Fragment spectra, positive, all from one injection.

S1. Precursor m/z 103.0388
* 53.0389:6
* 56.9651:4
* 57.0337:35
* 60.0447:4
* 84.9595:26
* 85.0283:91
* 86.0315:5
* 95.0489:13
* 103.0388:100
Likely formula C4H6O3 ([M+H]+, ion C4H7O3+). A better scan would help confirm this. Estimated probability 0.85. RT = 26 s.
Fragment ions: 57.0337 C3H5O+ loss of CH2O2; 85.0283 C4H5O2+ loss of H2O; 103.0388 C4H7O3+ precursor
Candidates for C4H6O3 [M+H]+, with the chance of each: Acetoacetic acid, CC(=O)CC(=O)O (23%); Succinic acid semialdehyde, O=CCCC(=O)O (8%); something else (69%)

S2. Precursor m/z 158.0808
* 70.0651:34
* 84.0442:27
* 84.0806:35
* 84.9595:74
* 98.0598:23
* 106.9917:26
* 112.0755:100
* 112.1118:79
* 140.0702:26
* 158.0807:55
Best ion formula, uncertain: C7H12NO3+. Estimated probability 0.89. RT = 27 s.
Fragment ions: 70.0651 C4H8N+ loss of C3H4O3; 84.0442 C4H6NO+ loss of C3H6O2; 84.0806 C5H10N+ loss of C2H2O3; 98.0598 C5H8NO+ loss of C2H4O2; 112.0755 C6H10NO+ loss of CH2O2; 140.0702 C7H10NO2+ loss of H2O; 158.0807 C7H12NO3+ precursor

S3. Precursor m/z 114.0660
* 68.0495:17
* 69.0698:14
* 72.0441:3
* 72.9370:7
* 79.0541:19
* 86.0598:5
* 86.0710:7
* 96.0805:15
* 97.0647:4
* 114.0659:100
Composition C4H8N3O+; not identified further. RT = 27 s

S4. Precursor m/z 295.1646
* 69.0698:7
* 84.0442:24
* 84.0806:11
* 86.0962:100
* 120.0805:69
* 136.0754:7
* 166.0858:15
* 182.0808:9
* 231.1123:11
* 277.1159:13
Tentatively H-Leu-Tyr-OH, CC(C)CC(N)C(=O)NC(Cc1ccc(O)cc1)C(=O)O or a related isomer (C15H22N2O4, [M+H]+). Likely class: Carboxylic acids and derivatives. Estimated probability 0.55. RT = 30 s.
Fragment ions: 69.0698 C5H9+; 84.0442 C4H6NO+; 84.0806 C5H10N+; 86.0962 C5H12N+; 120.0805 C8H10N+; 136.0754 C8H10NO+; 166.0858 C9H12NO2+; 182.0808 C9H12NO3+; 231.1123 C13H15N2O2+ loss of C2H8O2
Candidates for C15H22N2O4 [M+H]+, with the chance of each: H-Leu-Tyr-OH, CC(C)CC(N)C(=O)NC(Cc1ccc(O)cc1)C(=O)O (55%); Ile-Tyr, CCC(C)C(N)C(=O)NC(Cc1ccc(O)cc1)C(=O)O (11%); something else (34%)

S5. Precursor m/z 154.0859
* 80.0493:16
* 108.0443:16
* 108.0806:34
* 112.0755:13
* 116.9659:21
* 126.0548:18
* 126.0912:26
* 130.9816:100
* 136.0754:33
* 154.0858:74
Composition C8H12NO2+; not identified further. Estimated probability 0.99. RT = 31 s.
Fragment ions: 80.0493 C5H6N+ loss of C3H6O2; 108.0443 C6H6NO+ loss of C2H6O; 108.0806 C7H10N+ loss of CH2O2; 112.0755 C6H10NO+ loss of C2H2O; 126.0548 C6H8NO2+ loss of C2H4; 126.0912 C7H12NO+ loss of CO; 136.0754 C8H10NO+ loss of H2O; 154.0858 C8H12NO2+ precursor
Candidates for C8H13NO3 [M+H-H2O]+, with the chance of each: 4-oxo-4-pyrrolidin-2-ylbutanoic acid, O=C(O)CCC(=O)C1CCCN1 (10%); something else (90%)

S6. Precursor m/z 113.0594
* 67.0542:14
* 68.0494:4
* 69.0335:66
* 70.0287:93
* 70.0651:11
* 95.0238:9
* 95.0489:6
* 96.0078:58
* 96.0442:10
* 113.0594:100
Mass differences fit CH2O2 to 67.0542. By mass alone: 95.0489 C6H7O+, 70.0287 C3H4NO+, 69.0335 C4H5O+, 67.0542 C5H7+. No confident formula. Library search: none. RT = 32 s

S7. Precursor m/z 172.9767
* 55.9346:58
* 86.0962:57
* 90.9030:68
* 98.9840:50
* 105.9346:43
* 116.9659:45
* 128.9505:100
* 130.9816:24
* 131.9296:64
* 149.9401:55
Reads as inorganic or metal-containing ion. Estimated probability 0.80. RT = 32 s

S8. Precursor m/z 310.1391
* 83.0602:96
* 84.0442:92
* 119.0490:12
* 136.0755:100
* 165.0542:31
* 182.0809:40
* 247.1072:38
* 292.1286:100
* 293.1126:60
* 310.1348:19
[M+H]+ of C14H19N3O5; probably Gln-Tyr, NC(=O)CCC(N)C(=O)NC(Cc1ccc(O)cc1)C(=O)O or a near isomer. Likely class: Carboxylic acids and derivatives. Estimated probability 0.71. RT = 33 s.
Fragment ions: 83.0602 C4H7N2+; 84.0442 C4H6NO+; 119.0490 C8H7O+; 136.0755 C8H10NO+; 165.0542 C9H9O3+; 182.0809 C9H12NO3+; 247.1072 C13H15N2O3+ loss of CH5NO2; 292.1286 C14H18N3O4+ loss of H2O; 293.1126 C14H17N2O5+ loss of NH3
Candidates for C14H19N3O5 [M+H]+, with the chance of each: Gln-Tyr, NC(=O)CCC(N)C(=O)NC(Cc1ccc(O)cc1)C(=O)O (71%); something else (29%)

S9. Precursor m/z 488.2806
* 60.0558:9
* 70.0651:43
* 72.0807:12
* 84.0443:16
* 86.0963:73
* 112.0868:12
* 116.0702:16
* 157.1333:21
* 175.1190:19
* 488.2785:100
By mass alone: 157.1333 C8H17N2O+, 116.0702 C5H10NO2+, 112.0868 C5H10N3+, 86.0963 C5H12N+, 84.0443 C4H6NO+, 72.0807 C4H10N+, 70.0651 C4H8N+. No confident formula. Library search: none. RT = 34 s

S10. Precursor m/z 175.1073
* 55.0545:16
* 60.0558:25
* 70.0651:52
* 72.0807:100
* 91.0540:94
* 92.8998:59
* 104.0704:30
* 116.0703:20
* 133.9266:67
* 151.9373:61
Best ion formula, uncertain: C7H15N2O3+. RT = 36 s

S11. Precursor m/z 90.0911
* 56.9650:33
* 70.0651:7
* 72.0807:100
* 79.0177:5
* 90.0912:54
Tentatively Dimethylethanolamine, CN(C)CCO or a related isomer (C4H11NO, [M+H]+). Likely class: Organonitrogen compounds. Estimated probability 0.51. RT = 36 s.
Fragment ions: 72.0807 C4H10N+ loss of H2O; 90.0912 C4H12NO+ precursor
Candidates for C4H11NO [M+H]+, with the chance of each: Dimethylethanolamine, CN(C)CCO (49%); something else (51%)

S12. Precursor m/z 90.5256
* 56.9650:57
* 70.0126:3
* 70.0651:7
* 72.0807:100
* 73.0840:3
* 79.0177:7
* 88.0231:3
No confident formula. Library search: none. RT = 36 s

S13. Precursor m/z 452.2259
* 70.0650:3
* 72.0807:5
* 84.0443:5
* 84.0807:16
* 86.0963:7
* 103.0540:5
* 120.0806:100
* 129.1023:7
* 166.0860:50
Formula candidates: C23H34NO8+ 0.56. Assuming C23H34NO8+: fragments: 166.0860 C9H12NO2+, 103.0540 C8H7+. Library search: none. RT = 36 s

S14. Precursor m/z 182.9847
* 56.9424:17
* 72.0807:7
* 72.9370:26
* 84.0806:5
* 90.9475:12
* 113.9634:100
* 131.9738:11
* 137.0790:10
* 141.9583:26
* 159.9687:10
Reads as inorganic or metal-containing ion. Estimated probability 0.80. RT = 39 s

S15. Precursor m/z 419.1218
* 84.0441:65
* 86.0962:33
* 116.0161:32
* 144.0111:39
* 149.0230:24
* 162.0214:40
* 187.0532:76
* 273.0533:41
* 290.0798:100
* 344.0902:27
Likely formula C15H22N4O8S ([M+H]+, ion C15H23N4O8S+). Likely class: Carboxylic acids and derivatives. Estimated probability 0.87. RT = 40 s.
Fragment ions: 84.0441 C4H6NO+; 86.0962 C5H12N+; 116.0161 C4H6NOS+; 144.0111 C5H6NO2S+; 149.0230 C8H5O3+; 162.0214 C5H8NO3S+; 273.0533 C10H13N2O5S+; 290.0798 C10H16N3O5S+; 344.0902 C13H18N3O6S+ loss of C2H5NO2

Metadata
Organism: Mus musculus
Acquired on: Q Exactive
Method: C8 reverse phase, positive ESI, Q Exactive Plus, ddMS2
Material: stomach tissue
Study: Mice GIMap Stomach Positive
Repository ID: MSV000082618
